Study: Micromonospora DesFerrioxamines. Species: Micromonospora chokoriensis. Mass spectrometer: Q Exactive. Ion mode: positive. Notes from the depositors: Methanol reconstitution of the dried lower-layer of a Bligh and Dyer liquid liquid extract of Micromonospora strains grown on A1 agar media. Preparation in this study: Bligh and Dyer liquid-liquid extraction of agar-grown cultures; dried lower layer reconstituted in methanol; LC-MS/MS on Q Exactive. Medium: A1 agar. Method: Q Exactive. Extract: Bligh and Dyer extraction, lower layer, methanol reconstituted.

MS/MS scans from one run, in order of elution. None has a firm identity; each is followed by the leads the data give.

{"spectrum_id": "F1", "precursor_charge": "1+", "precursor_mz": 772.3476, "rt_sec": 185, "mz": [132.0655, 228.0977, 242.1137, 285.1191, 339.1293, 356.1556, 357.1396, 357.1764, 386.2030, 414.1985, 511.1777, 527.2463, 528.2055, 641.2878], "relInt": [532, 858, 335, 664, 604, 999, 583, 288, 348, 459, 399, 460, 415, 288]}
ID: Fragments with one fitting formula: 132.0655 C5H10NO3+.

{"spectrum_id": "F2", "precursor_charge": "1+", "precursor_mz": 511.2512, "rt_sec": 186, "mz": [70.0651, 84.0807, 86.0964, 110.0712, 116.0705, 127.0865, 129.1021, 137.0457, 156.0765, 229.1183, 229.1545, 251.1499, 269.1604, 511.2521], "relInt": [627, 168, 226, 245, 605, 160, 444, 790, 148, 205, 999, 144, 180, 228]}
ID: Fragments with one fitting formula: 156.0765 C6H10N3O2+, 137.0457 C5H5N4O+, 129.1021 C6H13N2O+, 127.0865 C6H11N2O+, 116.0705 C5H10NO2+, 110.0712 C5H8N3+, 86.0964 C5H12N+, 84.0807 C5H10N+, 70.0651 C4H8N+. Often a marker: 110.0712 (histidine immonium), 86.0964 (leucine or isoleucine immonium), 84.0807 (lysine or pipecolate immonium); isomers are possible. Ranked ion formulas (unconfirmed): C22H35N6O8+ (100% of fragment height).

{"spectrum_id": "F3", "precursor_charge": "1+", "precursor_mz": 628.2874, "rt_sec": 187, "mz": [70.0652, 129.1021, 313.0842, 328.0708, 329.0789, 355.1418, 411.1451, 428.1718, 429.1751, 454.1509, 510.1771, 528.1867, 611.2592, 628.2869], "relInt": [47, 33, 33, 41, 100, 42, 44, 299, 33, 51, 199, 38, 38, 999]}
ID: Fragments with one fitting formula: 129.1021 C6H13N2O+, 70.0652 C4H8N+. Often a marker: 70.0652 (proline immonium); isomers are possible. Ranked ion formulas (unconfirmed): C33H38N7O6+ (97% of fragment height).
